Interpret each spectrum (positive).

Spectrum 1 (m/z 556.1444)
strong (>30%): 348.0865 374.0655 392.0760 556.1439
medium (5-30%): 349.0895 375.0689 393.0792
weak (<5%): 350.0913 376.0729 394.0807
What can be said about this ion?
Candidate ion formulas, none certain: C19H30N3O14S+, score 0.22; C25H27NNaO12+, score 0.17. Elutes at 216 s.

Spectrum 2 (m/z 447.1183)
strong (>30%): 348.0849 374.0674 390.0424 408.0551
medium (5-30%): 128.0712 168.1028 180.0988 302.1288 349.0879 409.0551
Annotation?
Low-mass fragments fit 168.1028 C9H14NO2+, 128.0712 C6H10NO2+. Elutes at 189 s.

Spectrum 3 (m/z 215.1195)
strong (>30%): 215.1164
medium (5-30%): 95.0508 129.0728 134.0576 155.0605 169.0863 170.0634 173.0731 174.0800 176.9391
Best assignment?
Losses from the precursor: C3H6 to 173.0731. Elutes at 129 s.

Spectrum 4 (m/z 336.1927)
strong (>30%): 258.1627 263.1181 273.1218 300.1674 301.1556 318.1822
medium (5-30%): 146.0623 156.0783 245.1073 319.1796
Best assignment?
Losses from the precursor: H2O to 318.1822, H2O + NH3 to 301.1556. Elutes at 67 s.

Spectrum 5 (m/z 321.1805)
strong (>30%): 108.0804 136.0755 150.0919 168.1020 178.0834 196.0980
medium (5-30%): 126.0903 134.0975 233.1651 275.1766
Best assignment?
C17H25N2O4+; most likely C17H24N2O4 as [M+H]+. No structure assigned. Confidence 0.87. Elutes at 235 s.
Peak assignments: 108.0804 = C7H10N+; 134.0975 = C9H12N+; 136.0755 = C8H10NO+; 150.0919 = C9H12NO+; 168.1020 = C9H14NO2+; 196.0980 = C10H14NO3+; 233.1651 = C14H21N2O+; 275.1766 = C16H23N2O2+

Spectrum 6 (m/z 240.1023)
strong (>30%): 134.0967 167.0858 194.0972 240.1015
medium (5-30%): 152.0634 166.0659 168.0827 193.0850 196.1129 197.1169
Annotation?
Ion formula probably C15H14NO2+. Elutes at 72 s.

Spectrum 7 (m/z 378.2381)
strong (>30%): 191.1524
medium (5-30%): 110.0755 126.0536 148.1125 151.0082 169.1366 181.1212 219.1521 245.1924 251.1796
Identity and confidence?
Low-mass fragments fit 148.1125 C10H14N+. Elutes at 111 s.

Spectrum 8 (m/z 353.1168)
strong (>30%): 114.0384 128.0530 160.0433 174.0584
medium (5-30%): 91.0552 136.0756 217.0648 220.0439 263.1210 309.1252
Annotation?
Tentatively Benzylpenicilloic acid, CC1(C)SC(C(NC(=O)Cc2ccccc2)C(=O)O)NC1C(=O)O (C16H20N2O5S, [M+H]+). Likely class: Carboxylic acids and derivatives. Confidence 0.68. Elutes at 197 s.
Peak assignments: 91.0552 = C7H7+; 114.0384 = C5H8NS+; 128.0530 = C6H10NS+; 136.0756 = C8H10NO+; 160.0433 = C6H10NO2S+; 174.0584 = C7H12NO2S+; 217.0648 = C8H13N2O3S+; 220.0439 = C11H10NO2S+; 263.1210 = C14H19N2OS+
Structure candidates for C16H20N2O5S [M+H]+, most likely first: Benzylpenicilloic acid, CC1(C)SC(C(NC(=O)Cc2ccccc2)C(=O)O)NC1C(=O)O 68%; CC1(C)C(C(=O)O)N2C(=O)C(NC(=O)Cc3ccccc3)C2[SH]1O 7%; other 25%

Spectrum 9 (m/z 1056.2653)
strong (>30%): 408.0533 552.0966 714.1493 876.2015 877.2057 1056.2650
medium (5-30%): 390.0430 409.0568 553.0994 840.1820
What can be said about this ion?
Losses from the precursor: C6H12O6 to 876.2015. Elutes at 198 s.

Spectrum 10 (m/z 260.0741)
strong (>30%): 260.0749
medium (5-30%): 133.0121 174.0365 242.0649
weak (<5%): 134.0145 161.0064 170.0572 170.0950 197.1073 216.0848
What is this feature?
Tentatively O=C(O)c1nc(CC2CC2)sc1-c1ccccc1 (C14H13NO2S, [M+H]+). A better scan would help confirm this. Confidence 0.53. Elutes at 97 s.
Peak assignments: 161.0064 = C9H5OS+; 174.0365 = C10H8NS+; 216.0848 = C13H14NS+; 242.0649 = C14H12NOS+; 260.0749 = C14H14NO2S+ (precursor)
Structure candidates for C14H13NO2S [M+H]+, most likely first: O=C(O)c1nc(CC2CC2)sc1-c1ccccc1 53%; O=C(O)c1sc(CC2CC2)nc1-c1ccccc1 7%; CC1CC1c1nc(-c2ccccc2)c(C(=O)O)s1 6%; other 34%

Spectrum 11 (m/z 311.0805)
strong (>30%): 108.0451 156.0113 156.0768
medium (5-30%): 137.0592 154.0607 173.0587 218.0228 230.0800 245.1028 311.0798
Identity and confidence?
Likely Sulfadimethoxine, COc1cc(NS(=O)(=O)c2ccc(N)cc2)nc(OC)n1 (C12H14N4O4S, [M+H]+). Likely class: Benzene and substituted derivatives. Confidence 0.77. Elutes at 228 s.
Peak assignments: 108.0451 = C6H6NO+; 137.0592 = C8H9O2+; 154.0607 = C6H8N3O2+ (*Nc1cc(OC)nc(OC)n1); 156.0113 = C6H6NO2S+ (*S(=O)(=O)c1ccc(N)cc1); 156.0768 = C6H10N3O2+ (*Nc1cc(OC)nc(OC)n1); 173.0587 = C9H7N3O+•; 218.0228 = C6H8N3O4S+ (*S(=O)(=O)Nc1cc(OC)nc(OC)n1); 230.0800 = C11H10N4O2+•; 245.1028 = C12H13N4O2+; 311.0798 = C12H15N4O4S+ (precursor)
Structure candidates for C12H14N4O4S [M+H]+, most likely first: Sulfadimethoxine, COc1cc(NS(=O)(=O)c2ccc(N)cc2)nc(OC)n1 77%; sulphamoprine, COc1cc(OC)nc(NS(=O)(=O)c2ccc(N)cc2)n1 9%; Sulfadoxine, COc1ncnc(NS(=O)(=O)c2ccc(N)cc2)c1OC 5%; other 9%

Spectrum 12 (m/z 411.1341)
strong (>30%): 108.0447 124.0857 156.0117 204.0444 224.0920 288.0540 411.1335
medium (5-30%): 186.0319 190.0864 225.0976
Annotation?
C17H23N4O6S+; most likely C17H22N4O6S as [M+H]+. No structure assigned. Confidence 0.89. Elutes at 90 s.
Peak assignments: 108.0447 = C6H6NO+; 156.0117 = C6H6NO2S+; 190.0864 = C11H12NO2+; 224.0920 = C11H14NO4+; 225.0976 = C9H13N4O3+; 288.0540 = C11H14NO6S+; 411.1335 = C17H23N4O6S+ (precursor)
Structure candidates for C17H22N4O6S [M+H]+, most likely first: Cc1cc(C)nc(NS(=O)(=O)c2ccc(NC3OCC(O)C(O)C3O)cc2)n1 (in silico) 16%; Cc1cc(C)nc(NS(=O)(=O)c2ccc(NC3OC(CO)C(O)C3O)cc2)n1 (in silico) 4%; other 80%

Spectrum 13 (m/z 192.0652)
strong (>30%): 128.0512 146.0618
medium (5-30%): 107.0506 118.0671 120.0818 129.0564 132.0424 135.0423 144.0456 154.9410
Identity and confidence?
The ion is C10H10NO3+. A better scan would help confirm this. Elutes at 134 s.

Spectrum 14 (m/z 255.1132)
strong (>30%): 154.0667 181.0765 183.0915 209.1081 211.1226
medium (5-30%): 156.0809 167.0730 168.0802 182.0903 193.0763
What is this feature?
C15H15N2O2+; most likely C15H14N2O2 as [M+H]+. No structure assigned. Confidence 0.75. Elutes at 163 s.
Peak assignments: 156.0809 = C11H10N+; 167.0730 = C12H9N+•; 168.0802 = C12H10N+; 181.0765 = C12H9N2+; 183.0915 = C12H11N2+; 193.0763 = C13H9N2+; 209.1081 = C14H13N2+; 211.1226 = C14H15N2+

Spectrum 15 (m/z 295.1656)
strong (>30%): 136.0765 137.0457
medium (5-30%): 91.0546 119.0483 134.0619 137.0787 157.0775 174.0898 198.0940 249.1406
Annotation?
Ion formula probably C15H23N2O4+. Elutes at 164 s.

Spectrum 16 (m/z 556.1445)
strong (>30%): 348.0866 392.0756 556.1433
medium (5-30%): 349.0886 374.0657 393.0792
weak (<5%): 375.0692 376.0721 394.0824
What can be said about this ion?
Candidate ion formulas, none certain: C25H27NNaO12+, score 0.15; C19H30N3O14S+, score 0.14. Elutes at 205 s.

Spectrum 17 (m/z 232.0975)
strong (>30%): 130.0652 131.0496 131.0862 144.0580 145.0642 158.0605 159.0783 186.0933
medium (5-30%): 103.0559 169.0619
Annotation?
Ion formula probably C13H14NO3+. A better scan would help confirm this. Confidence 0.83. Elutes at 67 s.
Peak assignments: 130.0652 = C9H8N+; 131.0496 = C9H7O+; 131.0862 = C10H11+; 144.0580 = C10H8O+•; 145.0642 = C10H9O+; 158.0605 = C10H8NO+

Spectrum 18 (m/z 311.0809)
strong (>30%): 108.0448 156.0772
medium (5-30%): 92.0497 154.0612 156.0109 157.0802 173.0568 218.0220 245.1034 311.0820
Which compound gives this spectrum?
Likely Sulfadimethoxine, COc1cc(NS(=O)(=O)c2ccc(N)cc2)nc(OC)n1 (C12H14N4O4S, [M+H]+). Likely class: Benzene and substituted derivatives. Confidence 0.78. Elutes at 231 s.
Peak assignments: 92.0497 = C6H6N+ (*c1ccc(N)cc1); 108.0448 = C6H6NO+; 154.0612 = C6H8N3O2+ (*Nc1cc(OC)nc(OC)n1); 156.0109 = C6H6NO2S+ (*S(=O)(=O)c1ccc(N)cc1); 156.0772 = C6H10N3O2+ (*Nc1cc(OC)nc(OC)n1); 173.0568 = C6H9N2O4+; 245.1034 = C12H13N4O2+; 311.0820 = C12H15N4O4S+ (precursor)
Structure candidates for C12H14N4O4S [M+H]+, most likely first: Sulfadimethoxine, COc1cc(NS(=O)(=O)c2ccc(N)cc2)nc(OC)n1 78%; sulphamoprine, COc1cc(OC)nc(NS(=O)(=O)c2ccc(N)cc2)n1 9%; Sulfadoxine, COc1ncnc(NS(=O)(=O)c2ccc(N)cc2)c1OC 5%; other 8%

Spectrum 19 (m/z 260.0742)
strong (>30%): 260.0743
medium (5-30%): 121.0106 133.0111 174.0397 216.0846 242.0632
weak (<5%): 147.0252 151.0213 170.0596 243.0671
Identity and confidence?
Tentatively O=C(O)c1nc(CC2CC2)sc1-c1ccccc1 (C14H13NO2S, [M+H]+). Confidence 0.56. Elutes at 98 s.
Peak assignments: 121.0106 = C7H5S+; 133.0111 = C8H5S+; 151.0213 = C8H7OS+; 170.0596 = C11H8NO+; 216.0846 = C13H14NS+; 242.0632 = C14H12NOS+; 260.0743 = C14H14NO2S+ (precursor)
Structure candidates for C14H13NO2S [M+H]+, most likely first: O=C(O)c1nc(CC2CC2)sc1-c1ccccc1 56%; O=C(O)c1sc(CC2CC2)nc1-c1ccccc1 8%; CC1CC1c1nc(-c2ccccc2)c(C(=O)O)s1 7%; other 29%

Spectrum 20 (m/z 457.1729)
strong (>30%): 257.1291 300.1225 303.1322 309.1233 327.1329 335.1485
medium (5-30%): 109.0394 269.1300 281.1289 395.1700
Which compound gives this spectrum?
Low-mass fragments fit 109.0394 C5H5N2O+. Candidate ion formulas, none certain: C19H27N6NaO4P+, score 0.20. Elutes at 190 s.

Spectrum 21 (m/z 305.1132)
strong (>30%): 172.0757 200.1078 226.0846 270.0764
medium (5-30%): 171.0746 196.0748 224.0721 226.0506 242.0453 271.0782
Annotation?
Losses from the precursor: H2O + NH3 to 270.0764. Candidate ion formulas, none certain: C15H17N2O5+, score 0.71. Top candidate: [M+H]+ of C15H16N2O5. If C15H17N2O5+: peaks explained: 270.0764 C15H12NO4+, 242.0453 C13H8NO4+, 226.0506 C13H8NO3+, 224.0721 C14H10NO2+, 200.1078 C13H14NO+, 172.0757 C11H10NO+. Elutes at 94 s.

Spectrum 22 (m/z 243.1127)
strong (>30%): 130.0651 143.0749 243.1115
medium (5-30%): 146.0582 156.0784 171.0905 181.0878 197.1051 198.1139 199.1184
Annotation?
Low-mass fragments fit 130.0651 C9H8N+. Often a marker: 130.0651 (indole methylene); isomers are possible. Elutes at 104 s.

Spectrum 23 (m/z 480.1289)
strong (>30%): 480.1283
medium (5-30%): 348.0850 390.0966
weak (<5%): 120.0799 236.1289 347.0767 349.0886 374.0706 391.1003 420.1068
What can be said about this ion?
C25H22NO9+; most likely C25H21NO9 as [M+H]+. No structure assigned. Confidence 0.83. Elutes at 211 s.
Peak assignments: 347.0767 = C17H15O8+; 348.0850 = C17H16O8+•; 390.0966 = C22H16NO6+; 420.1068 = C23H18NO7+; 480.1283 = C25H22NO9+ (precursor)
Structure candidates for C25H21NO9 [M+H]+, most likely first: O=C1OC2(c3ccc(O)cc3Oc3cc(O)ccc32)c2ccc(NC3OCC(O)C(O)C3O)cc21 (in silico) 10%; O=C1OC2(c3ccc(O)cc3Oc3cc(O)ccc32)c2cc(NC3OCC(O)C(O)C3O)ccc21 (in silico) 9%; other 81%

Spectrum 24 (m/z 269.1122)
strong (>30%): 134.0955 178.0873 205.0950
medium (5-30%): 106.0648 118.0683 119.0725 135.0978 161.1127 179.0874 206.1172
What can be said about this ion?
The ion is C12H17N2O5+. A better scan would help confirm this. Confidence 0.94. Elutes at 99 s.
Peak assignments: 106.0648 = C7H8N+; 119.0725 = C8H9N+•; 178.0873 = C10H12NO2+

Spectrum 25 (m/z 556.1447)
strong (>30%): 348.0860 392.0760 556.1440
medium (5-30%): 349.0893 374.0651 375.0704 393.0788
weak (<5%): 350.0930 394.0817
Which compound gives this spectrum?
Candidate ion formulas, none certain: C19H30N3O14S+, score 0.14. Elutes at 210 s.

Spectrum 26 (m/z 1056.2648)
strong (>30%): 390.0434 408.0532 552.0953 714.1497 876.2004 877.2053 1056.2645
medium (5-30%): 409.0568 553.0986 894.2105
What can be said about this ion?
Losses from the precursor: C6H12O6 to 876.2004. Elutes at 200 s.

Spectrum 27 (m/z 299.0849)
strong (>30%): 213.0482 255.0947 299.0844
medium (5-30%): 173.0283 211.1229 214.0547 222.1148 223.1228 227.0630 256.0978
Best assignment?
Ion formula probably C16H15N2O2S+. Confidence 0.72. Elutes at 185 s.
Peak assignments: 211.1229 = C14H15N2+; 213.0482 = C12H9N2S+; 222.1148 = C15H14N2+•; 223.1228 = C15H15N2+; 255.0947 = C15H15N2S+; 299.0844 = C16H15N2O2S+ (precursor)

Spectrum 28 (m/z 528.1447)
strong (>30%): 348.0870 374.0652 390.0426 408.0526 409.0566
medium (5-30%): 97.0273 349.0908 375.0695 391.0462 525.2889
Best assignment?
No annotation. Elutes at 190 s.

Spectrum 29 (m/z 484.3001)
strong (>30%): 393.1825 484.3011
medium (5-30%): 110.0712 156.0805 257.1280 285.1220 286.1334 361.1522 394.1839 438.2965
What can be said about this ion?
Losses from the precursor: CH2O2 to 438.2965. Low-mass fragments fit 156.0805 C11H10N+, 110.0712 C5H8N3+. Often a marker: 110.0712 (histidine immonium); isomers are possible. Elutes at 226 s.

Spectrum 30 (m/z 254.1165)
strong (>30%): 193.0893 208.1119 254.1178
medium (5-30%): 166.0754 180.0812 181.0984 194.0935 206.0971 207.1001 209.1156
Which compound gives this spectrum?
Ion formula probably C16H16NO2+. A better scan would help confirm this. Confidence 0.81. Elutes at 101 s.
Peak assignments: 180.0812 = C13H10N+; 193.0893 = C14H11N+•; 206.0971 = C15H12N+; 208.1119 = C15H14N+; 254.1178 = C16H16NO2+ (precursor)

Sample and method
Species: Mus musculus
Mass spectrometer: impact
Extract: methanol-water (1:1)
Health: healthy
Method: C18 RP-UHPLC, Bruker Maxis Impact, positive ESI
Material: caecum tissue
Title: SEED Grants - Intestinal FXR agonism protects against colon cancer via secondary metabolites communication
Keywords: SEED Grants, Mouse, GNPS, Metabolomics
